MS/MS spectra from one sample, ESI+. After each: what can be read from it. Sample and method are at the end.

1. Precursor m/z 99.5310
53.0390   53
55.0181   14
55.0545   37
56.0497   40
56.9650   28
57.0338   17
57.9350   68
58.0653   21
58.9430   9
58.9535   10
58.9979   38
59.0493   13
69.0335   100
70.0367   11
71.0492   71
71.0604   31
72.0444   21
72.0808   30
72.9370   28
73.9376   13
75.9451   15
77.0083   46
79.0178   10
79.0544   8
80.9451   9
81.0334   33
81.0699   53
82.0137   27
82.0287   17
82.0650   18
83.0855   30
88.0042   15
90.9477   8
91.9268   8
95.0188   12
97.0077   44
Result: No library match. Formula: undetermined. Observed at 0.1 min.

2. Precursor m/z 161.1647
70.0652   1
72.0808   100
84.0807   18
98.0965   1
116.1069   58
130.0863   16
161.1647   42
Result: [M+H]+ of C8H20N2O; best candidate, uncertain: 2-[2-(dimethylamino)ethoxy]-N,N-dimethylethanamine, CN(C)CCOCCN(C)C. Class: Organonitrogen compounds. Estimated probability 0.66. Observed at 1.5 min.
Fragment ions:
  72.0808 C4H10N+ (loss of C4H11NO)
  84.0807 C5H10N+ (loss of C3H11NO)
  116.1069 C6H14NO+ (loss of C2H7N)
  161.1647 C8H21N2O+ precursor
Ranked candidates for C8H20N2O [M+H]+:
  2-[2-(dimethylamino)ethoxy]-N,N-dimethylethanamine, CN(C)CCOCCN(C)C: 0.66
  other: 0.34

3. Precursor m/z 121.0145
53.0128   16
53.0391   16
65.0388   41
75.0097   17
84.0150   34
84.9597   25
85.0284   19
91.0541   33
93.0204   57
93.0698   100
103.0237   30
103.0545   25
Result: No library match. Formula: undetermined. Mass differences fit CO to 93.0204, CH2O2 to 75.0097. Low-mass fragments fit 53.0128 C2HN2+. Observed at 1.8 min.

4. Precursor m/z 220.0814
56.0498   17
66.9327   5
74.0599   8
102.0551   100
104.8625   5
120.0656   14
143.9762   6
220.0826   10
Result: [M+H]+ of C8H13NO6; best candidate, uncertain: O-succinyl-homoserine, NC(CCOC(=O)CCC(=O)O)C(=O)O. Class: Carboxylic acids and derivatives. Estimated probability 0.54. Observed at 2.7 min.
Fragment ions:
  56.0498 C3H6N+
  74.0599 C3H8NO+
  102.0551 C4H8NO2+
  120.0656 C4H10NO3+
  220.0826 C8H14NO6+ precursor
Ranked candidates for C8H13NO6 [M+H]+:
  O-succinyl-homoserine, NC(CCOC(=O)CCC(=O)O)C(=O)O: 0.54
  NC(CCO)C(=O)OC(=O)CCC(=O)O (in silico): 0.03
  NC(CCOCCC(=O)C(=O)O)C(=O)O (in silico): 0.03
  other: 0.40

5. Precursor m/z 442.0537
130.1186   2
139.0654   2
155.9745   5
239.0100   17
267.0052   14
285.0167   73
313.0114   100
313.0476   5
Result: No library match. Ranked ion formulas (unconfirmed): C19H21ClNO5S2+, score 0.18. Mass differences fit C5H7NO3 to 313.0114. Observed at 3.2 min.

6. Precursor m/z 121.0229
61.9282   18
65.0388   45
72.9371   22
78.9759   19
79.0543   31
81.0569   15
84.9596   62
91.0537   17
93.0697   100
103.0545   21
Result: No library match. Formula: undetermined. Mass differences fit C3H6 to 78.9759. Observed at 5.2 min.

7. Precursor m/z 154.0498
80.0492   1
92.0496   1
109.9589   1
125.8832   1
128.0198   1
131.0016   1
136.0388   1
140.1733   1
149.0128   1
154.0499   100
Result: Ion C7H8NO3+, likely [M+H]+ of C7H7NO3; structure open. Observed at 6.7 min.

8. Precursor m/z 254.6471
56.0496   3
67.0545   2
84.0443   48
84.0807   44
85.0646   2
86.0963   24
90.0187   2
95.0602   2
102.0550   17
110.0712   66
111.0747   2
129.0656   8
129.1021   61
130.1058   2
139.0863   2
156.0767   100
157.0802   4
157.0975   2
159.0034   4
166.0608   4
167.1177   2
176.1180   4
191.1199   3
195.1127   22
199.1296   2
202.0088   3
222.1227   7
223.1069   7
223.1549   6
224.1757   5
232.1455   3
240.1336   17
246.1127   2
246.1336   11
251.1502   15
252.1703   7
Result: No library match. Formula: undetermined. Observed at 7.1 min.

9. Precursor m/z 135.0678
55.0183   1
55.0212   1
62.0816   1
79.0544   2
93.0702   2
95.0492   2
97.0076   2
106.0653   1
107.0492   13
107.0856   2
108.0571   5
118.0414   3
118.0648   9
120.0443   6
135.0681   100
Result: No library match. Formula: undetermined. Mass differences fit NH3 to 118.0414, HCN to 108.0571. Low-mass fragments fit 118.0648 C8H8N+, 107.0492 C7H7O+, 106.0653 C7H8N+, 95.0492 C6H7O+, 93.0702 C7H9+, 79.0544 C6H7+. Observed at 7.3 min.

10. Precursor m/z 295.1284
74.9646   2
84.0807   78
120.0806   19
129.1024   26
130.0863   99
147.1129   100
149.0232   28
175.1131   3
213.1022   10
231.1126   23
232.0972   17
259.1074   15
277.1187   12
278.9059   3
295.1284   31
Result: [M+H]+ of C14H18N2O5; a weak lead is 2-[(5-amino-1-carboxypentyl)carbamoyl]benzoic acid, NCCCCC(NC(=O)c1ccccc1C(=O)O)C(=O)O or something close to it. Estimated probability 0.50. Observed at 7.5 min.
Fragment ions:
  84.0807 C5H10N+
  120.0806 C8H10N+
  129.1024 C6H13N2O+
  130.0863 C6H12NO2+
  147.1129 C6H15N2O2+
  149.0232 C8H5O3+
  213.1022 C13H13N2O+ (loss of CH6O4)
  231.1126 C13H15N2O2+ (loss of CH2O2 + H2O)
  232.0972 C13H14NO3+ (loss of CH5NO2)
  259.1074 C14H15N2O3+ (loss of 2 H2O)
  277.1187 C14H17N2O4+ (loss of H2O)
  295.1284 C14H19N2O5+ precursor
Ranked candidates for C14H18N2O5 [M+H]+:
  2-[(5-amino-1-carboxypentyl)carbamoyl]benzoic acid, NCCCCC(NC(=O)c1ccccc1C(=O)O)C(=O)O: 0.28
  2-[[(5S)-5-amino-5-carboxypentyl]carbamoyl]benzoic acid, NC(CCCCNC(=O)c1ccccc1C(=O)O)C(=O)O: 0.13
  other: 0.59

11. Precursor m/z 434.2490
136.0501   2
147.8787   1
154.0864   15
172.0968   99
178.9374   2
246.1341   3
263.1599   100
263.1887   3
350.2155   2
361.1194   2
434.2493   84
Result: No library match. Ranked ion formulas (unconfirmed): C19H36N3O8+, score 0.45. Low-mass fragments fit 172.0968 C8H14NO3+, 154.0864 C8H12NO2+. Observed at 7.6 min.

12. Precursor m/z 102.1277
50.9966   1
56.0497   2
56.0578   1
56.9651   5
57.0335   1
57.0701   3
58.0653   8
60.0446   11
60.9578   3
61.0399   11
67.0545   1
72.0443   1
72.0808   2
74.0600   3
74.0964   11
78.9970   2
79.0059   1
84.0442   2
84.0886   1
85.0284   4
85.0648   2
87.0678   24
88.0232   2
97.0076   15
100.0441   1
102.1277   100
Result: Ion C6H16N+, likely [M+H]+ of C6H15N; structure open. Observed at 8.0 min.

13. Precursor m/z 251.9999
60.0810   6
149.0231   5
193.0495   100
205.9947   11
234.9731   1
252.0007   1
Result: Ion formula probably C9H10Cl2NO3+. The selected precursor is its M+2 isotope peak. Observed at 8.1 min.

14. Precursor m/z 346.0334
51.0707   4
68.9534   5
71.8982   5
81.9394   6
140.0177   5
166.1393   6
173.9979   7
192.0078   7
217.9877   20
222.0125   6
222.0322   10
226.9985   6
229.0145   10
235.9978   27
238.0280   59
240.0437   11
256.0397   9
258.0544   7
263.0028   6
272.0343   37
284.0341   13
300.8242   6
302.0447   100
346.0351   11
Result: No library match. Ranked ion formulas (unconfirmed): C11H12N3O8S+, score 0.55. The first would be C11H11N3O8S as [M+H]+. If C11H12N3O8S+: fragment formulas: 302.0447 C10H12N3O6S+, 284.0341 C10H10N3O5S+, 272.0343 C9H10N3O5S+, 258.0544 C9H12N3O4S+, 240.0437 C9H10N3O3S+, 238.0280 C9H8N3O3S+, 235.9978 C5H6N3O6S+, 222.0322 C9H8N3O2S+, 192.0078 C4H6N3O4S+. Mass differences fit CO2 to 302.0447, C2H2O3 to 272.0343. Observed at 8.1 min.

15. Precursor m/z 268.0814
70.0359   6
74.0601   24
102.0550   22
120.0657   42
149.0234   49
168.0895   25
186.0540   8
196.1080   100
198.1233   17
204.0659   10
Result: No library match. Formula: undetermined. Low-mass fragments fit 120.0657 C4H10NO3+, 102.0550 C4H8NO2+, 74.0601 C3H8NO+. Observed at 8.1 min.

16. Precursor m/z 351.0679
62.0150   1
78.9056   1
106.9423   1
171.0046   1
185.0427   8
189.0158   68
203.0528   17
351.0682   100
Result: Ion formula probably C14H16NaO9+. Estimated probability 0.79. Observed at 8.4 min.
Fragment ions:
  185.0427 C6H10NaO5+
  189.0158 C8H6NaO4+
  203.0528 C6H12NaO6+
  351.0682 C14H16NaO9+ precursor
Ranked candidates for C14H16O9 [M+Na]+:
  O=C1OCc2cc(O)cc(OC3OC(CO)C(O)C(O)C3O)c21: 0.11
  O=C1Cc2ccc(OC3OC(CO)C(O)C(O)C3O)c(O)c2O1: 0.07
  other: 0.82

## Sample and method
Sample origin: Homo sapiens
Run details: method: LC-MS/MS positive, data-dependent MS2 setting IE0; material: serum (reference material SRM 909c)
Study: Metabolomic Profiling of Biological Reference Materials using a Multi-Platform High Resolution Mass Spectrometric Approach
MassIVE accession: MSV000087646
